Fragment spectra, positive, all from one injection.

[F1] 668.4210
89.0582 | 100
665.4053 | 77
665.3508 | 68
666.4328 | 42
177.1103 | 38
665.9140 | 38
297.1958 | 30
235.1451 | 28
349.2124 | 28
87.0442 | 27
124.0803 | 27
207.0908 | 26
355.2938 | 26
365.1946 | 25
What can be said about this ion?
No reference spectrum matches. Formula: undetermined. Small ions: 87.0442 C4H7O2+. It comes off at 4.2 min.

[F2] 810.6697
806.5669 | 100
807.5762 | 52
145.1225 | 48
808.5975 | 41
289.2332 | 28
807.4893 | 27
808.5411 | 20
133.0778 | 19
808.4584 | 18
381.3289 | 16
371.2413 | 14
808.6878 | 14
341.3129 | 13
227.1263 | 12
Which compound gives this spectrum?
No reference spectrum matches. Formula: undetermined. Small ions: 145.1225 C8H17O2+. It comes off at 8.4 min.

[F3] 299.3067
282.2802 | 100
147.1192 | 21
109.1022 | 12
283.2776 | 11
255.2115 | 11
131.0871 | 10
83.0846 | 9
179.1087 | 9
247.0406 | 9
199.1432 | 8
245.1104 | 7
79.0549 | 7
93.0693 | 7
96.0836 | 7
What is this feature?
Best ion formula, uncertain: C18H39N2O+. It comes off at 5.6 min.

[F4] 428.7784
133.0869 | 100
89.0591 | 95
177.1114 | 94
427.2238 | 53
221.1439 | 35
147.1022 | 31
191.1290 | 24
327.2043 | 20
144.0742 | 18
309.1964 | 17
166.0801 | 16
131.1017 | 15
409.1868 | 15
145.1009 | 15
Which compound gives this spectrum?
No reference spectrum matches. Formula: undetermined. Small ions: 145.1009 C11H13+, 89.0591 C4H9O2+. It comes off at 3.4 min.

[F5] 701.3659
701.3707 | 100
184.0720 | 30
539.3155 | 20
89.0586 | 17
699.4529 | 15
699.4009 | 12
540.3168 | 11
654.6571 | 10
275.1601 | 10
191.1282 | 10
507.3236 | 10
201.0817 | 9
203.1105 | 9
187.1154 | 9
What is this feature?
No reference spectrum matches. Formula: undetermined. It comes off at 5.4 min.

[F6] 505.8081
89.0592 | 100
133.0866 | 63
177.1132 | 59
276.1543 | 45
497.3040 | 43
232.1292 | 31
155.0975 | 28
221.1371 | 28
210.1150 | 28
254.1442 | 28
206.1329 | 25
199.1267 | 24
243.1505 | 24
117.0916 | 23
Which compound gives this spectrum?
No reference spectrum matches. Formula: undetermined. Small ions: 117.0916 C6H13O2+, 89.0592 C4H9O2+. It comes off at 3.5 min.

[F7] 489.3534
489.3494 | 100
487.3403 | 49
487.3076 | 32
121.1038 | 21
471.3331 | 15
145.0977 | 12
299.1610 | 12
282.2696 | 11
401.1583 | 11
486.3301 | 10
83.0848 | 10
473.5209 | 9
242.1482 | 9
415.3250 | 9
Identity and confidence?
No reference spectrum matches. Formula: undetermined. Small ions: 83.0848 C6H11+. It comes off at 5.5 min.
